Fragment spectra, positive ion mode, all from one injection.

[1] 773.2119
207.1373,359 303.0495,10000 [C15H11O7+] 304.0528,1863 305.0562,352 465.1015,1288 [C21H21O12+] 466.1048,344
Annotation: [M+H]+ of C33H40O21; a weak lead is CC1OC(OCC2OC(Oc3cc(O)c4c(=O)c(OC5OC(CO)C(O)C(O)C5O)c(-c5ccc(O)c(O)c5)oc4c3)C(O)C(O)C2O)C(O)C(O)C1O or something close to it. Class: Flavonoids. Estimated probability 0.53. Retention 135 s.

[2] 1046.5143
133.1011,1759 [C10H13+] 145.0490,1854 [C6H9O4+] 267.1739,3604 [C19H23O+] 285.1833,2323 [C19H25O2+] 428.3145,5479 [C27H42NO3+] 429.3195,1840 590.3660,10000 [C33H52NO8+] 591.3701,3455 592.3767,2476 1046.5137,5244 [C50H80NO22+ (precursor)]
Annotation: Likely formula C50H79NO22 ([M+H]+, ion C50H80NO22+). Class: Steroids and steroid derivatives. Estimated probability 0.71. Retention 183 s.

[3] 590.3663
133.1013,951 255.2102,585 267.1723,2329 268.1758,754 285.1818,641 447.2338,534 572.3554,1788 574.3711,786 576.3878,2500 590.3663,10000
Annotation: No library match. No confident formula. Mass differences fit H2O to 572.3554. Low-mass fragments fit 133.1013 C10H13+. Retention 183 s.

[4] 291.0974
130.0653,6123 [C9H8N+] 132.0803,1903 [C9H10N+] 146.0597,2262 [C9H8NO+] 159.0914,10000 [C10H11N2+] 170.0594,3850 [C11H8NO+] 184.0749,2086 [C12H10NO+] 185.0708,6226 [C11H9N2O+] 188.0701,5264 [C11H10NO2+] 227.0810,6621 [C13H11N2O2+] 245.0915,4895 [C13H13N2O3+]
Annotation: Tentatively Malonyltryptophan, O=C(O)CC(=O)NC(Cc1c[nH]c2ccccc12)C(=O)O (C14H14N2O5, [M+H]+). Class: Carboxylic acids and derivatives. Estimated probability 0.67. Retention 164 s.
Possible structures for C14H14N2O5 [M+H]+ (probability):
- Malonyltryptophan, O=C(O)CC(=O)NC(Cc1c[nH]c2ccccc12)C(=O)O: 0.67
- not listed: 0.33

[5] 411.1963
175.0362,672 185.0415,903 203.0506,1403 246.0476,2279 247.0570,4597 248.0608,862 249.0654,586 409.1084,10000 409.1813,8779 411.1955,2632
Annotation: Ion formula probably C19H32NaO8+. This scan alone may not settle the call. Retention 140 s.

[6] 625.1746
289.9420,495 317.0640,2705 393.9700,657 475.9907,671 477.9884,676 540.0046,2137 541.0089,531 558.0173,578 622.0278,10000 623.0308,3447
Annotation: The ion is C28H33O16+. Much of the strong signal is not assigned to this ion. Retention 182 s.

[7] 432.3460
271.2035,935 [C19H27O+] 273.0767,850 273.2216,1488 [C19H29O+] 289.2180,749 [C19H29O2+] 414.3356,2573 [C27H44NO2+] 415.3434,679 430.3286,4912 432.3445,10000 [C27H46NO3+ (precursor)]
Annotation: The ion is C27H46NO3+. Class: Steroids and steroid derivatives. Estimated probability 0.99. Retention 185 s.

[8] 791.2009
139.0380,557 [C7H7O3+] 181.0497,517 [C9H9O4+] 303.0493,6558 [C15H11O7+] 304.0511,1375 373.0555,479 [C18H13O9+] 423.0710,430 [C22H15O9+] 465.0819,1305 [C24H17O10+] 483.0902,10000 [C24H19O11+] 484.0957,2927 485.0932,634
Annotation: Ion formula probably C36H39O20+. Estimated probability 0.59. Retention 153 s.
Possible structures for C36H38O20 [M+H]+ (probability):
- CC1OC(OCC2OC(Oc3c(-c4ccc(O)c(O)c4)oc4c(C(CC(=O)O)c5ccc(O)c(O)c5)c(O)cc(O)c4c3=O)C(O)C(O)C2O)C(O)C(O)C1O (in silico): 0.11
- not listed: 0.89

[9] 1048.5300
145.0502,2148 [C6H9O4+] 251.1789,5933 [C19H23+] 252.1819,1978 376.2985,2808 [C27H38N+] 394.3092,10000 [C27H40NO+] 395.3148,2808 430.3240,2189 590.3638,4358 591.3666,2155 1048.5276,5498 [C50H82NO22+ (precursor)]
Annotation: Likely formula C50H81NO22 ([M+H]+, ion C50H82NO22+). Estimated probability 0.82. Retention 179 s.

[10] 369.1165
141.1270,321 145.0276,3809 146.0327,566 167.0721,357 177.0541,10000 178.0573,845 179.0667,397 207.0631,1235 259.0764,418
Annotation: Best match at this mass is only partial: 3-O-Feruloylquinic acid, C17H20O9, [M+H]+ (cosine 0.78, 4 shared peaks). No confident formula. Mass differences fit C6H10O5 to 207.0631. Retention 155 s.

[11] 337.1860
114.1017,517 [C5H12N3+] 119.0498,1002 [C8H7O+] 147.0438,4001 [C9H7O2+] 148.0477,520 163.0376,864 175.0385,3411 [C10H7O3+] 207.0646,10000 [C11H11O4+] 208.0695,1177 320.1560,685 337.1855,1855 [C16H25N4O4+ (precursor)]
Annotation: Tentatively Sinapoylagmatine, COc1cc(C=CC(=O)NCCCCN=C(N)N)cc(OC)c1O (C16H24N4O4, [M+H]+). Class: Cinnamic acids and derivatives. Estimated probability 0.65. Retention 144 s.
Possible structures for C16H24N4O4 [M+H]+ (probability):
- Sinapoylagmatine, COc1cc(C=CC(=O)NCCCCN=C(N)N)cc(OC)c1O: 0.65
- not listed: 0.35

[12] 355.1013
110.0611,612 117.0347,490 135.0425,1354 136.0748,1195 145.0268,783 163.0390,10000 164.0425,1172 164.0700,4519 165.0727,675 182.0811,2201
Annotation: The ion is C16H19O9+. This scan alone may not settle the call. Much of the strong signal is not assigned to this ion. Retention 34 s.

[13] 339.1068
119.0486,1202 [C8H7O+] 147.0437,10000 [C9H7O2+] 148.0464,1231 163.0412,460 175.0382,1405 [C10H7O3+] 207.0660,1760 [C11H11O4+] 208.0648,355 337.1885,529
Annotation: [M+H]+ of C16H18O8; a weak lead is 4-P-Coumaroylquinic acid, O=C(C=Cc1ccc(O)cc1)OC1C(O)CC(O)(C(=O)O)CC1O or something close to it. This scan alone may not settle the call. Estimated probability 0.54. Retention 146 s.
Possible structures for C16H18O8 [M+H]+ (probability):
- O=C(C=Cc1ccc(O)cc1)OC1CC(O)(C(=O)O)CC(O)C1O: 0.30
- 4-P-Coumaroylquinic acid, O=C(C=Cc1ccc(O)cc1)OC1C(O)CC(O)(C(=O)O)CC1O: 0.11
- not listed: 0.59

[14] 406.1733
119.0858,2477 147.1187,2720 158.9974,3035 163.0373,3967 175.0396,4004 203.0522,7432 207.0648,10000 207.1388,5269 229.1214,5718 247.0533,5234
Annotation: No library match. No confident formula. Low-mass fragments fit 119.0858 C9H11+. Retention 137 s.

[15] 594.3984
161.1322,502 [C12H17+] 255.2098,2046 [C19H27+] 256.2133,315 287.0545,10000 [C15H11O6+] 288.0579,1459 435.2724,1012 [C25H39O6+] 576.3871,3064 [C33H54NO7+] 577.3881,1432 592.3820,710 594.3960,1267 [C33H56NO8+ (precursor)]
Annotation: Ion formula probably C33H56NO8+. Estimated probability 0.85. Retention 175 s.

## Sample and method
Source: Solanum lycopersicum
Acquired on: maXis
Method: maXis QTOF, C18, positive mode
Material: petiole
Dataset: 3D Nightshade MaXis
Tags: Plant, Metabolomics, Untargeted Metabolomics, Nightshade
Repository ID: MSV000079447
